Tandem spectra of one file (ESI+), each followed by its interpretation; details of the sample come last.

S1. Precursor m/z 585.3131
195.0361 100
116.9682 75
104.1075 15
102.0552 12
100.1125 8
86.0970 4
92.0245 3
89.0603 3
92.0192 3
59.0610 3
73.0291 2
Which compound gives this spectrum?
Small ions: 104.1075 C5H14NO+, 102.0552 C4H8NO2+, 100.1125 C6H14N+. Eluted at 210 s.

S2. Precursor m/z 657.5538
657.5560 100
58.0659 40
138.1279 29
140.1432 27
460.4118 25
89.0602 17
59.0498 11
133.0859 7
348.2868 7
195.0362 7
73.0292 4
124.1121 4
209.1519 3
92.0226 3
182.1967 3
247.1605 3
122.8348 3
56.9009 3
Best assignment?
Small ions: 138.1279 C9H16N+, 133.0859 C6H13O3+, 124.1121 C8H14N+, 89.0602 C4H9O2+, 73.0292 C3H5O2+, 59.0498 C3H7O+. Eluted at 211 s.

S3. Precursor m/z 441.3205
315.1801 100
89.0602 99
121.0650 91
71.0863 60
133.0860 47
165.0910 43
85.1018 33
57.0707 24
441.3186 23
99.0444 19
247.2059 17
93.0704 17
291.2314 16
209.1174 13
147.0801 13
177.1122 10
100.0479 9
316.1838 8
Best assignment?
The ion is C25H45O6+. Likely class: Benzene and substituted derivatives. (p = 0.99). Eluted at 212 s.
Fragment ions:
- 57.0707 C4H9+
- 71.0863 C5H11+
- 85.1018 C6H13+
- 93.0704 C7H9+
- 99.0444 C5H7O2+
- 121.0650 C8H9O+
- 147.0801 C10H11O+
- 165.0910 C10H13O2+
- 209.1174 C12H17O3+
- 247.2059 C17H27O+
- 441.3186 precursor

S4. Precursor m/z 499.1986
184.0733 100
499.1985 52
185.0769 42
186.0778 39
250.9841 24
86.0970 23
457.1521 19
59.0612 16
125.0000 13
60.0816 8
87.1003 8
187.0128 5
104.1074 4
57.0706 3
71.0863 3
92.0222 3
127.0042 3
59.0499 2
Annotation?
Losses from the precursor: C3H6 to 457.1521. Small ions: 86.0970 C5H12N+. Eluted at 213 s.

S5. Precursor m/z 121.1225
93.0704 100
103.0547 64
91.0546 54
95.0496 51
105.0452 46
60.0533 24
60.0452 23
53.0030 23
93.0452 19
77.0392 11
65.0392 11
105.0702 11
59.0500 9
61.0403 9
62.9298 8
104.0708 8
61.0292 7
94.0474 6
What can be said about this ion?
Unknown. Eluted at 214 s.

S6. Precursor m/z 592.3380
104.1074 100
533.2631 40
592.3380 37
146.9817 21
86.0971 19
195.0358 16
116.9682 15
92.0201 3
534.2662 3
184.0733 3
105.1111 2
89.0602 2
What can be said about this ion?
Likely the lipid LPC 22:5 (C30H52NO7P, [M+Na]+). (p = 0.85). Eluted at 215 s.
Fragment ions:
- 86.0971 C5H12N+
- 104.1074 C5H14NO+
- 146.9817 C2H5NaO4P+
- 592.3380 precursor

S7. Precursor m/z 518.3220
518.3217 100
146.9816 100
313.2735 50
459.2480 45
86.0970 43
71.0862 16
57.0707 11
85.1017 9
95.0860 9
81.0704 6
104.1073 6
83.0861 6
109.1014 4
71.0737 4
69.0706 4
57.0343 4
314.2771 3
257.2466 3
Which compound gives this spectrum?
Likely the lipid LPC 16:0 (C24H50NO7P, [M+Na]+). (p = 0.73). Eluted at 215 s.
Fragment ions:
- 57.0707 C4H9+
- 71.0862 C5H11+
- 81.0704 C6H9+
- 83.0861 C6H11+
- 85.1017 C6H13+
- 86.0970 C5H12N+
- 95.0860 C7H11+
- 104.1073 C5H14NO+
- 109.1014 C8H13+
- 146.9816 C2H5NaO4P+
- 518.3217 precursor

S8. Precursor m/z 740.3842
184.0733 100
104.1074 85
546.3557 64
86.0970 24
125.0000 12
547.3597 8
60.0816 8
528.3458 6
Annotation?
Small ions: 104.1074 C5H14NO+, 86.0970 C5H12N+. Eluted at 215 s.

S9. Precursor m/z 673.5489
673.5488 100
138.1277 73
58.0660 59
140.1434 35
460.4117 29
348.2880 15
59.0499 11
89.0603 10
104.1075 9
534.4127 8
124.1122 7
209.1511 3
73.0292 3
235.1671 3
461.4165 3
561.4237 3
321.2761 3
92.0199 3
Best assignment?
Small ions: 140.1434 C9H18N+, 138.1277 C9H16N+, 124.1122 C8H14N+, 104.1075 C5H14NO+, 89.0603 C4H9O2+. Eluted at 216 s.

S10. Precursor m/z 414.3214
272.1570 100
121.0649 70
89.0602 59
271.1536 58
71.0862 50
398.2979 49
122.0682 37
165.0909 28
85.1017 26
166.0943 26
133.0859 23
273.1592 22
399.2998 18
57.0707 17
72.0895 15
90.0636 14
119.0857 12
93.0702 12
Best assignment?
The ion is C23H44NO5+. Eluted at 216 s.

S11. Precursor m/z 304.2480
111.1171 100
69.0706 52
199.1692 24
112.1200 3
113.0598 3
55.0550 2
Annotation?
[M+NH4]+ of C16H30O4, probably 2,2,4-Trimethyl-1,3-pentadienol diisobutyrate, CC(C)C(=O)OCC(C)(C)C(OC(=O)C(C)C)C(C)C. Likely class: Carboxylic acids and derivatives. (p = 0.87). Eluted at 217 s.
Structure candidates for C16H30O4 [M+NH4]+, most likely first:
- 2,2,4-Trimethyl-1,3-pentadienol diisobutyrate, CC(C)C(=O)OCC(C)(C)C(OC(=O)C(C)C)C(C)C, p=0.87
- (3-butanoyloxy-2,2,4-trimethylpentyl) butanoate, CCCC(=O)OCC(C)(C)C(OC(=O)CCC)C(C)C, p=0.04
- none of these, p=0.09
Fragment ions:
- 69.0706 C5H9+
- 111.1171 C8H15+
- 199.1692 C12H23O2+

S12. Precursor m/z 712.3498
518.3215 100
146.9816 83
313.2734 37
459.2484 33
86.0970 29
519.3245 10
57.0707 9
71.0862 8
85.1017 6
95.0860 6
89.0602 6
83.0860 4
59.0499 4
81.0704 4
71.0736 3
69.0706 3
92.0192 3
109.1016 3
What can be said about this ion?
Small ions: 95.0860 C7H11+, 89.0602 C4H9O2+, 86.0970 C5H12N+, 85.1017 C6H13+, 71.0862 C5H11+. Eluted at 217 s.

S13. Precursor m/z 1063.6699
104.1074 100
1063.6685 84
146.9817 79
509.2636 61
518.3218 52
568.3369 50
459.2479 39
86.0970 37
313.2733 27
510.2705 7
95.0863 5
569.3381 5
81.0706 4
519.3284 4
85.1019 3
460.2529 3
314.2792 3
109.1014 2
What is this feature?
Small ions: 104.1074 C5H14NO+, 95.0863 C7H11+, 86.0970 C5H12N+. Eluted at 217 s.

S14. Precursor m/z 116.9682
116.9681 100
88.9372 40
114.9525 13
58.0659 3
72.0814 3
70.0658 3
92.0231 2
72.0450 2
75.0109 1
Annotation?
Reads as inorganic or metal-containing ion. (p = 0.80). Eluted at 218 s.

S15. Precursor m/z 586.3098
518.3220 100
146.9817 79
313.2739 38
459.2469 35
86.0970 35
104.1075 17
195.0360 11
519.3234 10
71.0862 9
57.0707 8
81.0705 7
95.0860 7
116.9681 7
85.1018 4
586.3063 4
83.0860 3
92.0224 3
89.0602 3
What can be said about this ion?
Small ions: 104.1075 C5H14NO+, 95.0860 C7H11+, 86.0970 C5H12N+, 81.0705 C6H9+, 71.0862 C5H11+. Eluted at 218 s.

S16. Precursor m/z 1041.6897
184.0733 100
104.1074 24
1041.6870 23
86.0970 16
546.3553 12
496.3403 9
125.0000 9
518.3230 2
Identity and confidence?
Small ions: 104.1074 C5H14NO+, 86.0970 C5H12N+. Eluted at 219 s.

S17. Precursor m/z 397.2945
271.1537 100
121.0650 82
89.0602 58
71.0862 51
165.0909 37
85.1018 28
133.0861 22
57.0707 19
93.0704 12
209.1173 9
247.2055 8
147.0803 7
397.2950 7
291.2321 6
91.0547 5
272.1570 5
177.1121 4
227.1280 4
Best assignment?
The ion is C23H41O5+. Likely class: Phenol ethers. (p = 1.00). Eluted at 220 s.
Fragment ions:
- 57.0707 C4H9+
- 71.0862 C5H11+
- 85.1018 C6H13+
- 91.0547 C7H7+
- 93.0704 C7H9+
- 121.0650 C8H9O+
- 147.0803 C10H11O+
- 165.0909 C10H13O2+
- 209.1173 C12H17O3+
- 227.1280 C12H19O4+
- 247.2055 C17H27O+
- 291.2321 C19H31O2+
- 397.2950 precursor

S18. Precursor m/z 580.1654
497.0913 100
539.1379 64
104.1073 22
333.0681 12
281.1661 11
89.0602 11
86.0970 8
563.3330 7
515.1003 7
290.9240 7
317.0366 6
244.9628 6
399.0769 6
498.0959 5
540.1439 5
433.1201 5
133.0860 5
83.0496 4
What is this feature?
Small ions: 133.0860 C6H13O3+, 104.1073 C5H14NO+, 89.0602 C4H9O2+, 86.0970 C5H12N+. Eluted at 220 s.

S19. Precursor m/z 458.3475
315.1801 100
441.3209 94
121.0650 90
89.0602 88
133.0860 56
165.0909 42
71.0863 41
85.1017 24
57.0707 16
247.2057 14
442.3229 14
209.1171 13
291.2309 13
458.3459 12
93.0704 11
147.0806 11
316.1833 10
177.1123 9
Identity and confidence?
The ion is C25H48NO6+. Likely class: Benzene and substituted derivatives. (p = 1.00). Eluted at 221 s.
Fragment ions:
- 57.0707 C4H9+
- 71.0863 C5H11+
- 85.1017 C6H13+
- 93.0704 C7H9+
- 121.0650 C8H9O+
- 147.0806 C10H11O+
- 165.0909 C10H13O2+
- 209.1171 C12H17O3+
- 247.2057 C17H27O+
- 458.3459 precursor

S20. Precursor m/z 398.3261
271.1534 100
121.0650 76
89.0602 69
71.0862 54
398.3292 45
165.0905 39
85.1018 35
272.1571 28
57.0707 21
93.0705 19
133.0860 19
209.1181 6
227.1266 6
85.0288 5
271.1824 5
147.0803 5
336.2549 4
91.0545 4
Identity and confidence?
Likely formula C23H40O4 ([M+NH4]+, ion C23H44NO4+). Likely class: Phenol ethers. (p = 0.85). Eluted at 221 s.
Fragment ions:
- 57.0707 C4H9+
- 71.0862 C5H11+
- 85.0288 C4H5O2+
- 85.1018 C6H13+
- 93.0705 C7H9+
- 121.0650 C8H9O+
- 147.0803 C10H11O+
- 209.1181 C12H17O3+
- 336.2549 C20H34NO3+ (C3H10O lost)
- 398.3292 precursor

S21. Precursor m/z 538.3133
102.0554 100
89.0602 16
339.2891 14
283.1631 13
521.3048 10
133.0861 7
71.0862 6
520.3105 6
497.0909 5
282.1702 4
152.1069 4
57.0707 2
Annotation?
Ion formula probably C25H49NO9P+. The call may need more than this one scan. (p = 0.66). Eluted at 222 s.
Fragment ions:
- 71.0862 C5H11+
- 89.0602 C4H9O2+
- 102.0554 C4H8NO2+
- 133.0861 C6H13O3+
- 282.1702 C15H24NO4+

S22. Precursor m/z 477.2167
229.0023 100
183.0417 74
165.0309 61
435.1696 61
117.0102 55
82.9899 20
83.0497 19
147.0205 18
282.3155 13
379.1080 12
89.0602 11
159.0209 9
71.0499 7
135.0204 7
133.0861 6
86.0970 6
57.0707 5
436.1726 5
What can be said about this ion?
Small ions: 133.0861 C6H13O3+, 89.0602 C4H9O2+, 86.0970 C5H12N+, 83.0497 C5H7O+, 71.0499 C4H7O+. Eluted at 222 s.

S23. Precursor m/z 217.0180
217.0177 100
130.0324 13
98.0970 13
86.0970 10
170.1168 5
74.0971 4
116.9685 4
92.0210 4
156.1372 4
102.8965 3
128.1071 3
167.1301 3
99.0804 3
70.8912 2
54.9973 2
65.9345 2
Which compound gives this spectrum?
Unknown. Eluted at 223 s.

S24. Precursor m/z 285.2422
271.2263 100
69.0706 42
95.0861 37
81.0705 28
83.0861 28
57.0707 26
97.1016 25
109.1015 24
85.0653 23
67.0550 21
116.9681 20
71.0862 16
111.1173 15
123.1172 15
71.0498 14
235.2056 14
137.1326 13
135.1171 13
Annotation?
Likely formula C17H32O3 ([M+H]+, ion C17H33O3+). (p = 0.91). Eluted at 223 s.
Structure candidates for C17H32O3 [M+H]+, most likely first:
- methyl 12-oxohexadecanoate, CCCCC(=O)CCCCCCCCCCC(=O)OC, p=0.10
- methyl 11-oxohexadecanoate, CCCCCC(=O)CCCCCCCCCC(=O)OC, p=0.03
- none of these, p=0.87
Fragment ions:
- 57.0707 C4H9+
- 67.0550 C5H7+
- 69.0706 C5H9+
- 71.0498 C4H7O+
- 71.0862 C5H11+
- 81.0705 C6H9+
- 83.0861 C6H11+
- 85.0653 C5H9O+
- 95.0861 C7H11+
- 97.1016 C7H13+
- 109.1015 C8H13+
- 111.1173 C8H15+
- 123.1172 C9H15+
- 135.1171 C10H15+
- 137.1326 C10H17+
- 235.2056 C16H27O+ (CH6O2 lost)

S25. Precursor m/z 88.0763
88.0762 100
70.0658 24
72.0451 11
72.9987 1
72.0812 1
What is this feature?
Likely formula C4H9NO ([M+H]+, ion C4H10NO+). (p = 0.83). Eluted at 224 s.
Fragment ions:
- 70.0658 C4H8N+ (H2O lost)
- 72.0451 C3H6NO+ (CH4 lost)
- 88.0762 precursor

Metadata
Organism or sample type: Homo sapiens
MS platform: Q-Exactive MS
Study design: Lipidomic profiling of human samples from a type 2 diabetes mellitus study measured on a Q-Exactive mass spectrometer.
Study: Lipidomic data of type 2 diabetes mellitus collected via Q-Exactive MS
